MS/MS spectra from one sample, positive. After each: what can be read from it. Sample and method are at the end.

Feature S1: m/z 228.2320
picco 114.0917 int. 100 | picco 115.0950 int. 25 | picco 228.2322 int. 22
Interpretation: Likely formula C14H29NO ([M+H]+, ion C14H30NO+). This scan alone may not settle the call. Retention time: 1.1 min.
Chance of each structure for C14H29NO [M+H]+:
- Tetradecanamide, CCCCCCCCCCCCCC(N)=O 14%
- N-dodecylacetamide, CCCCCCCCCCCCNC(C)=O 3%
- N-heptylheptanamide, CCCCCCCNC(=O)CCCCCC 3%
- something else 80%
Fragment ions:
- 114.0917 C6H12NO+
- 228.2322 precursor

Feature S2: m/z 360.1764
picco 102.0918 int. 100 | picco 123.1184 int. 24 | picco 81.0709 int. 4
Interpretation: Low-mass fragments fit 102.0918 C5H12NO+. Tentative formulas, best first: C21H24F2NO2+ 0.20. Retention time: 1.2 min.

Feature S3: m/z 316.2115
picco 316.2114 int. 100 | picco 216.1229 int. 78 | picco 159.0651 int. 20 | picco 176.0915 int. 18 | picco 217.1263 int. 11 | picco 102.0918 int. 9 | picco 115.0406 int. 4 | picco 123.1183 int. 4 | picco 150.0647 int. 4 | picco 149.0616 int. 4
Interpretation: Likely formula C16H29NO5 ([M+H]+, ion C16H30NO5+). This scan alone may not settle the call. Retention time: 1.2 min.
Chance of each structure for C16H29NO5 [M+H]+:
- COC(=O)CCC(=O)OCCN1C(C)(C)CC(O)CC1(C)C 44%
- C=C(CC(=O)OC)OOCCN1C(C)(C)CC(O)CC1(C)C 5%
- COC(=O)CCC(=O)OCCN1C(C)(C)CCC(O)C1(C)C 3%
- something else 48%
Fragment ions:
- 102.0918 C5H12NO+
- 159.0651 C7H11O4+
- 176.0915 C7H14NO4+
- 216.1229 C10H18NO4+
- 316.2114 precursor

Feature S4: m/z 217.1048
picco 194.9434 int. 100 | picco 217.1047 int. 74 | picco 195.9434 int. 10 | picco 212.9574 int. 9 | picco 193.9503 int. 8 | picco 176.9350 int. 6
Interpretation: Reads as inorganic or metal-containing ion. Retention time: 1.2 min.

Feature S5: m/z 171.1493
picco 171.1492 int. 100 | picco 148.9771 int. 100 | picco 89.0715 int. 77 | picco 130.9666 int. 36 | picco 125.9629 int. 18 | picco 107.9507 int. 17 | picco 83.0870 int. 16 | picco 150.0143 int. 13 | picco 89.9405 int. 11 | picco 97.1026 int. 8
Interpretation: Best ion formula, uncertain: C9H19N2O+. Much of the strong signal is not assigned to this ion. Retention time: 1.2 min.

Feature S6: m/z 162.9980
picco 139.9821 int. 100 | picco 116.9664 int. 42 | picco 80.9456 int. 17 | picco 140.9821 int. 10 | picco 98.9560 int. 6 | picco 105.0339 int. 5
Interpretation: Reads as inorganic or metal-containing ion. Retention time: 1.2 min.

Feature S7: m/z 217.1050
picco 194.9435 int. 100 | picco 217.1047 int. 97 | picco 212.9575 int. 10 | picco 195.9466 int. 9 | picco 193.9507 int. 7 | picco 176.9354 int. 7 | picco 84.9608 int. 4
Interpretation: Reads as inorganic or metal-containing ion. Retention time: 1.1 min.

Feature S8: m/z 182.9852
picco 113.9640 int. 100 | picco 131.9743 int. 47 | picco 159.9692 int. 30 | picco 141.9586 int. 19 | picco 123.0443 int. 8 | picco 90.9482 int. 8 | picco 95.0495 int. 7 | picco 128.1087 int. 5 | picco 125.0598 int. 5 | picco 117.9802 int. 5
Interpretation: Reads as iron adduct ion (FeC5H7N2O2+). Retention time: 1.3 min.

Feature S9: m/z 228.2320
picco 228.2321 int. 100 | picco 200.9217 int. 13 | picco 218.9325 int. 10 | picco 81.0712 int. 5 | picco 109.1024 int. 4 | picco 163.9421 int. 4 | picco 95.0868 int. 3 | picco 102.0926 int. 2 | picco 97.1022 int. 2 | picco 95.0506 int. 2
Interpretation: Reads as inorganic or metal-containing ion. This scan alone may not settle the call. Retention time: 1.3 min.

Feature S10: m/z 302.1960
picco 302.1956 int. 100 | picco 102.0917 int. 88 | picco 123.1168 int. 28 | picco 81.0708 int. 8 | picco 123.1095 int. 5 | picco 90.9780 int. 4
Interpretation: Tentatively CC1(C)CC(OC(=O)CCC(=O)O)CC(C)(C)N1CCO (C15H27NO5, [M+H]+). Retention time: 1.2 min.
Chance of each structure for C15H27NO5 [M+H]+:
- CC1(C)CC(OC(=O)CCC(=O)O)CC(C)(C)N1CCO 64%
- CC1(C)CC(O)CC(C)(C)N1CCOC(=O)CCC(=O)O 5%
- CCON1C(C)(C)CC(OC(=O)CCC(=O)O)CC1(C)C 4%
- CC(O)N1C(C)(C)CC(OC(=O)CCC(=O)O)CC1(C)C 3%
- something else 24%
Fragment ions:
- 81.0708 C6H9+
- 102.0917 C5H12NO+
- 123.1168 C9H15+
- 302.1956 precursor

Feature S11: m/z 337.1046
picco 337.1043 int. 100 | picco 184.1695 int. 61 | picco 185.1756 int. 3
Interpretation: The ion is C18H18NaO5+. Another ion of the same compound would help confirm this. Retention time: 1.1 min.

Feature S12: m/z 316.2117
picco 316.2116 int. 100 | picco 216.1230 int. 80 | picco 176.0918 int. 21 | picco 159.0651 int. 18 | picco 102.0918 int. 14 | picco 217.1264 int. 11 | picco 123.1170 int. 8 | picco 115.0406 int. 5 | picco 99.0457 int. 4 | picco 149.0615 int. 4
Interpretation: Tentatively COC(=O)CCC(=O)OCCN1C(C)(C)CC(O)CC1(C)C (C16H29NO5, [M+H]+). Retention time: 1.3 min.
Chance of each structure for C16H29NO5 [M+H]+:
- COC(=O)CCC(=O)OCCN1C(C)(C)CC(O)CC1(C)C 65%
- C=C(CC(=O)OC)OOCCN1C(C)(C)CC(O)CC1(C)C 6%
- COC(=O)CCC(=O)OCCN1C(C)(C)CCC(O)C1(C)C 3%
- something else 26%
Fragment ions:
- 102.0918 C5H12NO+
- 123.1170 C9H15+
- 159.0651 C7H11O4+
- 176.0918 C7H14NO4+
- 216.1230 C10H18NO4+
- 316.2116 precursor

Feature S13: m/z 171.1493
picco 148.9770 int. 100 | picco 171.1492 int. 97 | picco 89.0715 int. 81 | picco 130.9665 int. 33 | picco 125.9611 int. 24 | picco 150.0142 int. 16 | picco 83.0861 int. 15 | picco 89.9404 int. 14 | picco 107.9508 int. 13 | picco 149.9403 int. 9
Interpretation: Best ion formula, uncertain: C9H19N2O+. Much of the strong signal is not assigned to this ion. Retention time: 1.3 min.

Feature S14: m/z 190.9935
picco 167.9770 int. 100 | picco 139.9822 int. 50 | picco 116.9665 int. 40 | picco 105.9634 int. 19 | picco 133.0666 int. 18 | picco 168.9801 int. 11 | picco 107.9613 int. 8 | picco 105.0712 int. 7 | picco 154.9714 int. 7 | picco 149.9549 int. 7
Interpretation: Reads as inorganic or metal-containing ion. Retention time: 1.1 min.

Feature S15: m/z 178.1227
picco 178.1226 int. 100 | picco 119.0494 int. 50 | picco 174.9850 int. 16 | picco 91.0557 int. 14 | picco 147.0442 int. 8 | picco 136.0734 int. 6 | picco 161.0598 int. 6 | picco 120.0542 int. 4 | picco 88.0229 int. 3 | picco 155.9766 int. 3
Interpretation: The ion is C11H16NO+. Retention time: 1.1 min.

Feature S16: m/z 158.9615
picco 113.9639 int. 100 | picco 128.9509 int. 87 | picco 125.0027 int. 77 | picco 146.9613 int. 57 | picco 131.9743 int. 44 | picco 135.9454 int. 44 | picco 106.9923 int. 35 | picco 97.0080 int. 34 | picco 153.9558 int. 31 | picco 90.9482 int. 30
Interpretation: Reads as inorganic or metal-containing ion. Retention time: 1.3 min.

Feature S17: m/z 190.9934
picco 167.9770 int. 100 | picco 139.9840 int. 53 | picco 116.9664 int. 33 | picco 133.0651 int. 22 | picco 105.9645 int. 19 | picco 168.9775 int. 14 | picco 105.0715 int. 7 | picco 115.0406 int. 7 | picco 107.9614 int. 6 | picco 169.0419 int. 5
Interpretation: Reads as inorganic or metal-containing ion. Retention time: 1.2 min.

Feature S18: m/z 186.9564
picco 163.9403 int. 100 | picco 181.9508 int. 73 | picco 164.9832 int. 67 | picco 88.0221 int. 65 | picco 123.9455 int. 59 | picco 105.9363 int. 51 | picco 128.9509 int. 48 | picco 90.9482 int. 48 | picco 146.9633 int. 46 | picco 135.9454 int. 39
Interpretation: Reads as inorganic or metal-containing ion. Retention time: 1.1 min.

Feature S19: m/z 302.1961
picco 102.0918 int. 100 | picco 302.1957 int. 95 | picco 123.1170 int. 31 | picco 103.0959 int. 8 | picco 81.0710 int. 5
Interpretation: Tentatively CC1(C)CC(OC(=O)CCC(=O)O)CC(C)(C)N1CCO (C15H27NO5, [M+H]+). Retention time: 1.1 min.
Chance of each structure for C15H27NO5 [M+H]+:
- CC1(C)CC(OC(=O)CCC(=O)O)CC(C)(C)N1CCO 65%
- CC1(C)CC(O)CC(C)(C)N1CCOC(=O)CCC(=O)O 5%
- CCON1C(C)(C)CC(OC(=O)CCC(=O)O)CC1(C)C 4%
- CC(O)N1C(C)(C)CC(OC(=O)CCC(=O)O)CC1(C)C 3%
- something else 23%
Fragment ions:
- 81.0710 C6H9+
- 102.0918 C5H12NO+
- 123.1170 C9H15+
- 302.1957 precursor

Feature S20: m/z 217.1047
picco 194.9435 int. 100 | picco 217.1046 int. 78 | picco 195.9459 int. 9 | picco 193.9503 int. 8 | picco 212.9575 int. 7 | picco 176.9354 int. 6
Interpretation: Reads as inorganic or metal-containing ion. Retention time: 1.3 min.

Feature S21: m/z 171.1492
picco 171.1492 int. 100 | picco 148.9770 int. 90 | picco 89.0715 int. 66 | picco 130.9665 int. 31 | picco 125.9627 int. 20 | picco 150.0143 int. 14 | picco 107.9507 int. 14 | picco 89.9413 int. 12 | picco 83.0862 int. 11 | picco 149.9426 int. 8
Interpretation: Best ion formula, uncertain: C9H19N2O+. This scan alone may not settle the call. Much of the strong signal is not assigned to this ion. Retention time: 1.2 min.

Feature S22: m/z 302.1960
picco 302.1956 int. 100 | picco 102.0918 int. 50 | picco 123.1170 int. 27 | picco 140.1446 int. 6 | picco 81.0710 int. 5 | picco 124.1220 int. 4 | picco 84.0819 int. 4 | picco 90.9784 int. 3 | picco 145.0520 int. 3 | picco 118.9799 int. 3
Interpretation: Tentatively CC1(C)CC(OC(=O)CCC(=O)O)CC(C)(C)N1CCO (C15H27NO5, [M+H]+). Retention time: 1.3 min.
Chance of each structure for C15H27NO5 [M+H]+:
- CC1(C)CC(OC(=O)CCC(=O)O)CC(C)(C)N1CCO 63%
- CC1(C)CC(O)CC(C)(C)N1CCOC(=O)CCC(=O)O 5%
- CCON1C(C)(C)CC(OC(=O)CCC(=O)O)CC1(C)C 4%
- CC(O)N1C(C)(C)CC(OC(=O)CCC(=O)O)CC1(C)C 3%
- something else 25%
Fragment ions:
- 81.0710 C6H9+
- 84.0819 C5H10N+
- 102.0918 C5H12NO+
- 123.1170 C9H15+
- 140.1446 C9H18N+
- 302.1956 precursor

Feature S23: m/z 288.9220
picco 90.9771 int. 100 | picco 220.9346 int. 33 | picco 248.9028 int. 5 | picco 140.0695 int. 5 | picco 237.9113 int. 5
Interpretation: Reads as inorganic or metal-containing ion. Retention time: 1.3 min.

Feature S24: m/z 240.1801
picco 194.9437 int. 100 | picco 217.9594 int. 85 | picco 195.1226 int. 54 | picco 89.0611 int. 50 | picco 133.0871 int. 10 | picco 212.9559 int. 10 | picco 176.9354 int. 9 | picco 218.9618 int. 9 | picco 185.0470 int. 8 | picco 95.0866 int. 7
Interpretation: Likely formula C10H22O5 ([M+NH4]+, ion C10H26NO5+). Much of the strong signal is not assigned to this ion. Retention time: 1.3 min.

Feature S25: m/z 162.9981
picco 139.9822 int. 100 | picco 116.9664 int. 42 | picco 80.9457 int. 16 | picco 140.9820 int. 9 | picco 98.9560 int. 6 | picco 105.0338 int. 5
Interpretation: Reads as inorganic or metal-containing ion. Retention time: 1.3 min.

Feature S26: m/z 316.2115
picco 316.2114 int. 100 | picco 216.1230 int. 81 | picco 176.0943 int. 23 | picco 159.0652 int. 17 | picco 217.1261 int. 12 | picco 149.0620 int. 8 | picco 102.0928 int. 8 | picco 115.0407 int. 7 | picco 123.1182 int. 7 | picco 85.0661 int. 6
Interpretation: Likely formula C16H29NO5 ([M+H]+, ion C16H30NO5+). This scan alone may not settle the call. Retention time: 1.1 min.
Chance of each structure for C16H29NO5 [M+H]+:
- COC(=O)CCC(=O)OCCN1C(C)(C)CC(O)CC1(C)C 44%
- C=C(CC(=O)OC)OOCCN1C(C)(C)CC(O)CC1(C)C 5%
- COC(=O)CCC(=O)OCCN1C(C)(C)CCC(O)C1(C)C 3%
- something else 48%
Fragment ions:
- 123.1182 C9H15+
- 159.0652 C7H11O4+
- 216.1230 C10H18NO4+
- 316.2114 precursor

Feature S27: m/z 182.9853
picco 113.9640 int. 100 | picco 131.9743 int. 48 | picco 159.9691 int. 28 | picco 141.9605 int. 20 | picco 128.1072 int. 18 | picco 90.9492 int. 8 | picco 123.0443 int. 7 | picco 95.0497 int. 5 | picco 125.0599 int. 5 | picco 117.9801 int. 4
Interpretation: Reads as iron adduct ion (FeC5H7N2O2+). This scan alone may not settle the call. Retention time: 1.1 min.

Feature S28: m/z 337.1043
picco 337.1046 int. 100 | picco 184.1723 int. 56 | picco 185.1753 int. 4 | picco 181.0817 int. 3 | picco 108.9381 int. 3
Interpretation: The ion is C18H18NaO5+. Another ion of the same compound would help confirm this. Retention time: 1.3 min.

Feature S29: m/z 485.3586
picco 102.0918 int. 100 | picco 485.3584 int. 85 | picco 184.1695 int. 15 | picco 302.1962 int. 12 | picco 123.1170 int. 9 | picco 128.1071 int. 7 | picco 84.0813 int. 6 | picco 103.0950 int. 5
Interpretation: [M+H]+ of C26H48N2O6, probably CC1(C)CC(OC(=O)CCC(=O)OC2CC(C)(C)N(CCO)C(C)(C)C2)CC(C)(C)N1CCO. Class: Piperidines. Retention time: 1.3 min.
Chance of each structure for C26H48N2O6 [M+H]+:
- CC1(C)CC(OC(=O)CCC(=O)OC2CC(C)(C)N(CCO)C(C)(C)C2)CC(C)(C)N1CCO 72%
- CCON1C(C)(C)CC(OC(=O)CCC(=O)OC2CC(C)(C)N(OCC)C(C)(C)C2)CC1(C)C 4%
- something else 24%
Fragment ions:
- 84.0813 C5H10N+ tetrahydropyridinium (piperidine type)
- 102.0918 C5H12NO+
- 123.1170 C9H15+
- 128.1071 C7H14NO+
- 184.1695 C11H22NO+
- 302.1962 C15H28NO5+
- 485.3584 precursor

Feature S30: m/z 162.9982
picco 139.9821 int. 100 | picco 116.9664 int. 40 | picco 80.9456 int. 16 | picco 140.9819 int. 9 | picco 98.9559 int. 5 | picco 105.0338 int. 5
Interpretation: Reads as inorganic or metal-containing ion. Retention time: 1.1 min.

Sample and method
Listed for the study as a whole: Homo sapiens, environmental samples
Instrument: Orbitrap (Q-Exactive)
Study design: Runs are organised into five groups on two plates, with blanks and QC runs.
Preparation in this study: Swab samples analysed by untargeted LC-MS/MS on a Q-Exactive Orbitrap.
Material: swab
Repository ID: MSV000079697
